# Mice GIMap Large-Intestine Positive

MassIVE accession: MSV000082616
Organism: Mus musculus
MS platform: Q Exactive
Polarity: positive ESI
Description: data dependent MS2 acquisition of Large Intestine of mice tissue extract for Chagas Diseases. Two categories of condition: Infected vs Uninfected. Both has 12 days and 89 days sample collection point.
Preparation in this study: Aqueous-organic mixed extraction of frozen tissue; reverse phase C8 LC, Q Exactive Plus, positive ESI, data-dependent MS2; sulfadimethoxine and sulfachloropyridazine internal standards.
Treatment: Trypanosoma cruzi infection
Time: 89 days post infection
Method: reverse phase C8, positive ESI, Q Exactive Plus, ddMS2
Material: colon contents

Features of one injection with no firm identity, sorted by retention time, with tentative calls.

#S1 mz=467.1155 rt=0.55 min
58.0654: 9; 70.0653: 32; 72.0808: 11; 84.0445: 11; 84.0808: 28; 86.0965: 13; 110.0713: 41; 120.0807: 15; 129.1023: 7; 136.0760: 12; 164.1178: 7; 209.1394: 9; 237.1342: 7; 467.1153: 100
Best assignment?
Fragments with one fitting formula: 164.1178 C9H14N3+, 136.0760 C8H10NO+, 129.1023 C6H13N2O+, 120.0807 C8H10N+, 110.0713 C5H8N3+, 86.0965 C5H12N+, 84.0808 C5H10N+, 84.0445 C4H6NO+, 72.0808 C4H10N+, 70.0653 C4H8N+, 58.0654 C3H8N+. Possible markers: 136.0760 (tyrosine immonium), 120.0807 (phenylalanine immonium), 110.0713 (histidine immonium).

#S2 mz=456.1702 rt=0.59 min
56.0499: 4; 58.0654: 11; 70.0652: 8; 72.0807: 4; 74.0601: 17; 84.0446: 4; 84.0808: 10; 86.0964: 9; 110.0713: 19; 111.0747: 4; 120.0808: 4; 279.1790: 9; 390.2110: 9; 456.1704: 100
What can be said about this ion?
Ion C17H31N5NaO4S2+, likely [M+Na]+ of C17H31N5O4S2; structure open. This ion alone may not settle the call. Confidence 0.74.
Peak formulas, by exact mass: m/z 456.1704 C17H31N5NaO4S2+ (precursor); m/z 390.2110 C17H29N5NaO4+ (loss of H2S2); m/z 279.1790 C12H24N4NaO2+; m/z 120.0808 C8H10N+; m/z 110.0713 C5H8N3+; m/z 86.0964 C5H12N+; m/z 84.0808 C5H10N+; m/z 84.0446 C4H6NO+; m/z 74.0601 C3H8NO+; m/z 72.0807 C4H10N+; m/z 70.0652 C4H8N+; m/z 58.0654 C3H8N+; m/z 56.0499 C3H6N+

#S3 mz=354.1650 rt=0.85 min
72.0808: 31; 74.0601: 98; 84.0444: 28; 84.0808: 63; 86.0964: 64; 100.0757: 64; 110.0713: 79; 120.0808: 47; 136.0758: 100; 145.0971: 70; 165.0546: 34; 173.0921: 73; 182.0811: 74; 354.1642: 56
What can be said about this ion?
[M+H]+ of C16H23N3O6; a weak lead is Ala-Thr-Tyr, CC(N)C(=O)NC(C(=O)NC(Cc1ccc(O)cc1)C(=O)O)C(C)O or something close to it. Confidence 0.51.
Chance of each structure for C16H23N3O6 [M+H]+: Thr-Ala-Tyr, CC(NC(=O)C(N)C(C)O)C(=O)NC(Cc1ccc(O)cc1)C(=O)O, p=10%; Ala-Thr-Tyr, CC(N)C(=O)NC(C(=O)NC(Cc1ccc(O)cc1)C(=O)O)C(C)O, p=10%; none of these, p=80%
Peak formulas, by exact mass: m/z 354.1642 C16H24N3O6+ (precursor); m/z 182.0811 C9H12NO3+; m/z 173.0921 C7H13N2O3+; m/z 165.0546 C9H9O3+; m/z 145.0971 C6H13N2O2+; m/z 136.0758 C8H10NO+; m/z 120.0808 C8H10N+; m/z 110.0713 C5H8N3+; m/z 100.0757 C5H10NO+; m/z 86.0964 C5H12N+; m/z 84.0808 C5H10N+; m/z 84.0444 C4H6NO+; m/z 74.0601 C3H8NO+; m/z 72.0808 C4H10N+

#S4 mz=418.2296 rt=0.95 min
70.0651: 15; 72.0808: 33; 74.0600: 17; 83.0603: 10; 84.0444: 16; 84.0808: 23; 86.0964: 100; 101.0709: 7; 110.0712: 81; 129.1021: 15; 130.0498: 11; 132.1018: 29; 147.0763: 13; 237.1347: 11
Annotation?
Formula candidates: C17H32N5O7+ (score 0.57, explains 100%). Top candidate: [M+H]+ of C17H31N5O7. Under C17H32N5O7+: fragments: 237.1347 C11H17N4O2+, 147.0763 C5H11N2O3+, 132.1018 C6H14NO2+, 130.0498 C5H8NO3+, 129.1021 C6H13N2O+, 110.0712 C5H8N3+, 101.0709 C4H9N2O+, 86.0964 C5H12N+, 84.0808 C5H10N+, 84.0444 C4H6NO+, 83.0603 C4H7N2+, 74.0600 C3H8NO+, 72.0808 C4H10N+, 70.0651 C4H8N+.

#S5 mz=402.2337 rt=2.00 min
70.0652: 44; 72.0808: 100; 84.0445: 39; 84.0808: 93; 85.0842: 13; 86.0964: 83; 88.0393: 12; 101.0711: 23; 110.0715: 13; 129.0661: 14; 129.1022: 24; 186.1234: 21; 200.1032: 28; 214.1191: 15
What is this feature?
Tentative composition C17H32N5O6+. This ion alone may not settle the call. Confidence 0.84.
Peak formulas, by exact mass: m/z 214.1191 C9H16N3O3+; m/z 200.1032 C8H14N3O3+; m/z 186.1234 C8H16N3O2+; m/z 129.1022 C6H13N2O+; m/z 129.0661 C5H9N2O2+; m/z 110.0715 C5H8N3+; m/z 101.0711 C4H9N2O+; m/z 88.0393 C3H6NO2+; m/z 86.0964 C5H12N+; m/z 84.0808 C5H10N+; m/z 84.0445 C4H6NO+; m/z 72.0808 C4H10N+; m/z 70.0652 C4H8N+

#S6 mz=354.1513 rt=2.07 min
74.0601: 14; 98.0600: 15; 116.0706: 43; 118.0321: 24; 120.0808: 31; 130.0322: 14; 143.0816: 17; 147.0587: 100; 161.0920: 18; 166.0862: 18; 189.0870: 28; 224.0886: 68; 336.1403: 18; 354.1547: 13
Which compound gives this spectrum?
Losses from the precursor: H2O to 336.1403. Fragments with one fitting formula: 161.0920 C6H13N2O3+, 143.0816 C6H11N2O2+, 120.0808 C8H10N+, 116.0706 C5H10NO2+, 98.0600 C5H8NO+, 74.0601 C3H8NO+. Possible markers: 120.0808 (phenylalanine immonium).

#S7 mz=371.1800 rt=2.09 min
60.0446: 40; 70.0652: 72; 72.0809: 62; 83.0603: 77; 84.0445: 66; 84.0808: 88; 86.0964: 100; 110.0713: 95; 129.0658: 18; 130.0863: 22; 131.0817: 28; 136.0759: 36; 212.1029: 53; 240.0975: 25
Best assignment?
Fragments with one fitting formula: 136.0759 C8H10NO+, 131.0817 C5H11N2O2+, 130.0863 C6H12NO2+, 129.0658 C5H9N2O2+, 110.0713 C5H8N3+, 86.0964 C5H12N+, 84.0808 C5H10N+, 84.0445 C4H6NO+, 83.0603 C4H7N2+, 72.0809 C4H10N+, 70.0652 C4H8N+, 60.0446 C2H6NO+. Possible markers: 136.0759 (tyrosine immonium), 110.0713 (histidine immonium), 86.0964 (leucine or isoleucine immonium).

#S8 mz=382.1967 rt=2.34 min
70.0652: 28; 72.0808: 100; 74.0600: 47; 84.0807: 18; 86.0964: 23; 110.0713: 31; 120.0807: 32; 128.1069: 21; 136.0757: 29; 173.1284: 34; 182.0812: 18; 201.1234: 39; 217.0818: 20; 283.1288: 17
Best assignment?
[M+H]+ of C18H27N3O6; a weak lead is Thr-Val-Tyr, CC(C)C(NC(=O)C(N)C(C)O)C(=O)NC(Cc1ccc(O)cc1)C(=O)O or something close to it. Confidence 0.51.
Chance of each structure for C18H27N3O6 [M+H]+: Thr-Val-Tyr, CC(C)C(NC(=O)C(N)C(C)O)C(=O)NC(Cc1ccc(O)cc1)C(=O)O, p=19%; Val-Thr-Tyr, CC(C)C(N)C(=O)NC(C(=O)NC(Cc1ccc(O)cc1)C(=O)O)C(C)O, p=5%; Ser-Ile-Tyr, CCC(C)C(NC(=O)C(N)CO)C(=O)NC(Cc1ccc(O)cc1)C(=O)O, p=5%; none of these, p=71%
Peak formulas, by exact mass: m/z 283.1288 C13H19N2O5+ (loss of C5H9NO); m/z 217.0818 C8H13N2O5+; m/z 201.1234 C9H17N2O3+; m/z 182.0812 C9H12NO3+; m/z 173.1284 C8H17N2O2+; m/z 136.0757 C8H10NO+; m/z 128.1069 C7H14NO+; m/z 120.0807 C8H10N+; m/z 110.0713 C5H8N3+; m/z 86.0964 C5H12N+; m/z 84.0807 C5H10N+; m/z 74.0600 C3H8NO+; m/z 72.0808 C4H10N+; m/z 70.0652 C4H8N+

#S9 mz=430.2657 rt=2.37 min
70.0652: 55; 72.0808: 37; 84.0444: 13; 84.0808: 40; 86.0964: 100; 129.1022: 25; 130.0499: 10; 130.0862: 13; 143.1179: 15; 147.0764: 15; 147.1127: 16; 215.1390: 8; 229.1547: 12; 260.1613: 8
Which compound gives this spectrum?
Ion C19H36N5O6+, likely [M+H]+ of C19H35N5O6; structure open. Confidence 0.88.
Peak formulas, by exact mass: m/z 260.1613 C11H22N3O4+; m/z 229.1547 C11H21N2O3+; m/z 215.1390 C10H19N2O3+; m/z 147.1127 C6H15N2O2+; m/z 147.0764 C5H11N2O3+; m/z 143.1179 C7H15N2O+; m/z 130.0862 C6H12NO2+; m/z 130.0499 C5H8NO3+; m/z 129.1022 C6H13N2O+; m/z 86.0964 C5H12N+; m/z 84.0808 C5H10N+; m/z 84.0444 C4H6NO+; m/z 72.0808 C4H10N+; m/z 70.0652 C4H8N+

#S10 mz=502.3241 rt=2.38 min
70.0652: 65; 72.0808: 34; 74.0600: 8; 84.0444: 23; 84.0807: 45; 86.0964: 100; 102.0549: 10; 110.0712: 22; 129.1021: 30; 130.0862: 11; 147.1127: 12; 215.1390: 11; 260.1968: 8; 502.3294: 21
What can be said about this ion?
Tentative composition C23H44N5O7+. Confidence 0.69.
Peak formulas, by exact mass: m/z 502.3294 C23H44N5O7+ (precursor); m/z 260.1968 C12H26N3O3+; m/z 215.1390 C10H19N2O3+; m/z 147.1127 C6H15N2O2+; m/z 130.0862 C6H12NO2+; m/z 129.1021 C6H13N2O+; m/z 110.0712 C5H8N3+; m/z 102.0549 C4H8NO2+; m/z 86.0964 C5H12N+; m/z 84.0807 C5H10N+; m/z 84.0444 C4H6NO+; m/z 74.0600 C3H8NO+; m/z 72.0808 C4H10N+; m/z 70.0652 C4H8N+

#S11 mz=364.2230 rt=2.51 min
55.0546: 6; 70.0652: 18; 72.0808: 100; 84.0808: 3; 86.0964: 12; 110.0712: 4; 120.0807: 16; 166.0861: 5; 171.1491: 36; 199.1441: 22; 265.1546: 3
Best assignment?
Likely Val-Val-Phe, CC(C)C(N)C(=O)NC(C(=O)NC(Cc1ccccc1)C(=O)O)C(C)C or a close isomer (C19H29N3O4, [M+H]+). Likely class: Polypeptides. Confidence 0.75.
Chance of each structure for C19H29N3O4 [M+H]+: Val-Val-Phe, CC(C)C(N)C(=O)NC(C(=O)NC(Cc1ccccc1)C(=O)O)C(C)C, p=75%; none of these, p=25%
Peak formulas, by exact mass: m/z 199.1441 C10H19N2O2+; m/z 171.1491 C9H19N2O+; m/z 166.0861 C9H12NO2+; m/z 120.0807 C8H10N+; m/z 86.0964 C5H12N+; m/z 72.0808 C4H10N+; m/z 70.0652 C4H8N+; m/z 55.0546 C4H7+

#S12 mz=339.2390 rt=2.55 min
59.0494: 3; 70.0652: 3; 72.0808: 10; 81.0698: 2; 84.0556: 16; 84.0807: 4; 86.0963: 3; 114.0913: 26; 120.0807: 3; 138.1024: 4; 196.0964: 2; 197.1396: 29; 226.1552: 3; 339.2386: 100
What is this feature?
Ion C17H31N4O3+, likely [M+H]+ of C17H30N4O3; structure open. Confidence 0.79.
Chance of each structure for C17H30N4O3 [M+H]+: CC(=O)NCCCCN1CC(C(CCC=C(C)C)C(=O)O)N=C1N (in silico), p=16%; none of these, p=84%
Peak formulas, by exact mass: m/z 339.2386 C17H31N4O3+ (precursor); m/z 226.1552 C11H20N3O2+; m/z 197.1396 C9H17N4O+; m/z 196.0964 C10H14NO3+; m/z 138.1024 C7H12N3+; m/z 120.0807 C8H10N+; m/z 114.0913 C6H12NO+; m/z 86.0963 C5H12N+; m/z 84.0807 C5H10N+; m/z 84.0556 C3H6N3+; m/z 81.0698 C6H9+; m/z 72.0808 C4H10N+; m/z 70.0652 C4H8N+; m/z 59.0494 C3H7O+

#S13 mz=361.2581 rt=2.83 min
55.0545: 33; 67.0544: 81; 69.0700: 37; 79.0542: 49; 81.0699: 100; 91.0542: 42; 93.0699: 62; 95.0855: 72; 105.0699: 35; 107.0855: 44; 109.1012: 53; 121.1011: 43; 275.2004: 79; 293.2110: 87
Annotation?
Fragments with one fitting formula: 121.1011 C9H13+, 109.1012 C8H13+, 107.0855 C8H11+, 105.0699 C8H9+, 95.0855 C7H11+, 93.0699 C7H9+, 91.0542 C7H7+, 81.0699 C6H9+, 79.0542 C6H7+, 69.0700 C5H9+, 67.0544 C5H7+, 55.0545 C4H7+. Possible markers: 91.0542 (benzyl or tropylium).

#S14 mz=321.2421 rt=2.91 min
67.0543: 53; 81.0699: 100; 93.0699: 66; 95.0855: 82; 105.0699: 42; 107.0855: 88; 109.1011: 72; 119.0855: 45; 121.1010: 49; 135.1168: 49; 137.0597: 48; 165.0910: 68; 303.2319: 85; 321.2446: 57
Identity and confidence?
Losses from the precursor: H2O to 303.2319. Fragments with one fitting formula: 135.1168 C10H15+, 121.1010 C9H13+, 119.0855 C9H11+, 109.1011 C8H13+, 107.0855 C8H11+, 105.0699 C8H9+, 95.0855 C7H11+, 93.0699 C7H9+, 81.0699 C6H9+, 67.0543 C5H7+.

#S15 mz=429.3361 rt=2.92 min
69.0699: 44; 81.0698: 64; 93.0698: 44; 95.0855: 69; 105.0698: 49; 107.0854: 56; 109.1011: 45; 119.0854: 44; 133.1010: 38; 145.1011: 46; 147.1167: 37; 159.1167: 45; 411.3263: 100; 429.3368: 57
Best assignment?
Losses from the precursor: H2O to 411.3263. Fragments with one fitting formula: 159.1167 C12H15+, 147.1167 C11H15+, 145.1011 C11H13+, 133.1010 C10H13+, 119.0854 C9H11+, 109.1011 C8H13+, 107.0854 C8H11+, 105.0698 C8H9+, 95.0855 C7H11+, 93.0698 C7H9+, 81.0698 C6H9+, 69.0699 C5H9+.

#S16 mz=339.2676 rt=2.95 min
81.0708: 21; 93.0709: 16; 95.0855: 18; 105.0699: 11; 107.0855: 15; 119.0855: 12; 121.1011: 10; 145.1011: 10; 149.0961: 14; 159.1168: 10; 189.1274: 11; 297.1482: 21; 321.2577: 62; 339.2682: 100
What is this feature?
Tentative composition C24H35O+. Confidence 0.56.
Peak formulas, by exact mass: m/z 339.2682 C24H35O+ (precursor); m/z 321.2577 C24H33+ (loss of H2O); m/z 189.1274 C13H17O+; m/z 159.1168 C12H15+; m/z 149.0961 C10H13O+; m/z 145.1011 C11H13+; m/z 121.1011 C9H13+; m/z 119.0855 C9H11+; m/z 107.0855 C8H11+; m/z 105.0699 C8H9+; m/z 95.0855 C7H11+; m/z 81.0708 C6H9+

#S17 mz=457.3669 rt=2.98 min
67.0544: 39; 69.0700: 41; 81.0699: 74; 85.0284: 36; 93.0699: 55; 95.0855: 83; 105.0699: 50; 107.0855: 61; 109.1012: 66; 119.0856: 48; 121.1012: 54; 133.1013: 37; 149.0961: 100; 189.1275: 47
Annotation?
Fragments with one fitting formula: 149.0961 C10H13O+, 133.1013 C10H13+, 121.1012 C9H13+, 119.0856 C9H11+, 109.1012 C8H13+, 107.0855 C8H11+, 105.0699 C8H9+, 95.0855 C7H11+, 93.0699 C7H9+, 85.0284 C4H5O2+, 81.0699 C6H9+, 69.0700 C5H9+, 67.0544 C5H7+.

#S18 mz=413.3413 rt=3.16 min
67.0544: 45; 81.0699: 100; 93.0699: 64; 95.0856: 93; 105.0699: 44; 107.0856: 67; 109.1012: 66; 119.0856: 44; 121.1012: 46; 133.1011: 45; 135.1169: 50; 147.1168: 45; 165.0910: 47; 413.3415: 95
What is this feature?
Fragments with one fitting formula: 147.1168 C11H15+, 135.1169 C10H15+, 133.1011 C10H13+, 121.1012 C9H13+, 119.0856 C9H11+, 109.1012 C8H13+, 107.0856 C8H11+, 105.0699 C8H9+, 95.0856 C7H11+, 93.0699 C7H9+, 81.0699 C6H9+, 67.0544 C5H7+.

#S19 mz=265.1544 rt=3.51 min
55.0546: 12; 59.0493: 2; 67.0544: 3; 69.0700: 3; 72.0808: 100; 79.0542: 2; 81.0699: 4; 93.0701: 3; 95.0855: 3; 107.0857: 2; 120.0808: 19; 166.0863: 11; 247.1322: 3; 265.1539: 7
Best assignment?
Likely Valylphenylalanine, CC(C)C(N)C(=O)NC(Cc1ccccc1)C(=O)O or a close isomer (C14H20N2O3, [M+H]+). Likely class: Carboxylic acids and derivatives. Confidence 0.84.
Chance of each structure for C14H20N2O3 [M+H]+: Valylphenylalanine, CC(C)C(N)C(=O)NC(Cc1ccccc1)C(=O)O, p=38%; none of these, p=62%
Peak formulas, by exact mass: m/z 265.1539 C14H21N2O3+ (precursor); m/z 166.0863 C9H12NO2+ (loss of C5H9NO); m/z 120.0808 C8H10N+; m/z 81.0699 C6H9+; m/z 72.0808 C4H10N+; m/z 55.0546 C4H7+

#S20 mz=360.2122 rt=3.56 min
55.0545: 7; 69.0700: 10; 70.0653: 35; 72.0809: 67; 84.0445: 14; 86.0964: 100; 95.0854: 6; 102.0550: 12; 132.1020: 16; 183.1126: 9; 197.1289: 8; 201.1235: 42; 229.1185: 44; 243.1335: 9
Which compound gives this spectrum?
[M+H]+ of C16H29N3O6; a weak lead is Ile-Glu-Val, CCC(C)C(N)C(=O)NC(CCC(=O)O)C(=O)NC(C(=O)O)C(C)C or something close to it. Confidence 0.52.
Chance of each structure for C16H29N3O6 [M+H]+: Ile-Glu-Val, CCC(C)C(N)C(=O)NC(CCC(=O)O)C(=O)NC(C(=O)O)C(C)C, p=43%; Leu-Glu-Val, CC(C)CC(N)C(=O)NC(CCC(=O)O)C(=O)NC(C(=O)O)C(C)C, p=9%; none of these, p=48%
Peak formulas, by exact mass: m/z 243.1335 C11H19N2O4+; m/z 229.1185 C10H17N2O4+; m/z 201.1235 C9H17N2O3+; m/z 197.1289 C10H17N2O2+; m/z 183.1126 C9H15N2O2+; m/z 132.1020 C6H14NO2+; m/z 102.0550 C4H8NO2+; m/z 95.0854 C7H11+; m/z 86.0964 C5H12N+; m/z 84.0445 C4H6NO+; m/z 72.0809 C4H10N+; m/z 70.0653 C4H8N+; m/z 69.0700 C5H9+; m/z 55.0545 C4H7+

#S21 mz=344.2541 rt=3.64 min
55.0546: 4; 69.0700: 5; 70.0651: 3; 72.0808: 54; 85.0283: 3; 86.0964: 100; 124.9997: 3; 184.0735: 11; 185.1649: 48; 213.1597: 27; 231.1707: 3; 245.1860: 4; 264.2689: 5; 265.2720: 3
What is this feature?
[M+H]+ of C17H33N3O4; a weak lead is Val-Leu-Ile, CCC(C)C(NC(=O)C(CC(C)C)NC(=O)C(N)C(C)C)C(=O)O or something close to it. Likely class: Polypeptides. Confidence 0.52.
Chance of each structure for C17H33N3O4 [M+H]+: Val-Ile-Ile, CCC(C)C(NC(=O)C(NC(=O)C(N)C(C)C)C(C)CC)C(=O)O, p=6%; Val-Ile-Leu, CCC(C)C(NC(=O)C(N)C(C)C)C(=O)NC(CC(C)C)C(=O)O, p=4%; Val-Leu-Ile, CCC(C)C(NC(=O)C(CC(C)C)NC(=O)C(N)C(C)C)C(=O)O, p=3%; none of these, p=87%
Peak formulas, by exact mass: m/z 245.1860 C12H25N2O3+ (loss of C5H9NO); m/z 213.1597 C11H21N2O2+; m/z 185.1649 C10H21N2O+; m/z 184.0735 C9H12O4+•; m/z 86.0964 C5H12N+; m/z 72.0808 C4H10N+; m/z 69.0700 C5H9+; m/z 55.0546 C4H7+

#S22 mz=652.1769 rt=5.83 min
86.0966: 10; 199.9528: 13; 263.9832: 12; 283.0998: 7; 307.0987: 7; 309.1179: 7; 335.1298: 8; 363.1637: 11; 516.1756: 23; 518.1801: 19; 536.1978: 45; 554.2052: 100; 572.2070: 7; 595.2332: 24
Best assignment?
Fragments with one fitting formula: 86.0966 C5H12N+.

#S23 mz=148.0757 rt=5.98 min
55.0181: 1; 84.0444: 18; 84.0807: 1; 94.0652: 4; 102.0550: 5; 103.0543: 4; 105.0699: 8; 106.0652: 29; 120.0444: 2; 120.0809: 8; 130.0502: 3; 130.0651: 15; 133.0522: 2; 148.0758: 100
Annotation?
[M+H]+ of C9H9NO; a weak lead is O=C1CCc2ccccc2N1 or something close to it. Likely class: Quinolines and derivatives. Confidence 0.52.
Chance of each structure for C9H9NO [M+H]+: O=C1CCc2ccccc2N1, p=41%; none of these, p=59%
Peak formulas, by exact mass: m/z 148.0758 C9H10NO+ (precursor); m/z 130.0651 C9H8N+ (loss of H2O); m/z 120.0809 C8H10N+ (loss of CO); m/z 120.0444 C7H6NO+ (loss of C2H4); m/z 106.0652 C7H8N+ (loss of C2H2O); m/z 105.0699 C8H9+ (loss of HNCO); m/z 103.0543 C8H7+ (loss of CH3NO); m/z 94.0652 C6H8N+ (loss of C3H2O); m/z 84.0444 C4H6NO+ (loss of C5H4); m/z 55.0181 C3H3O+ (loss of C6H7N)
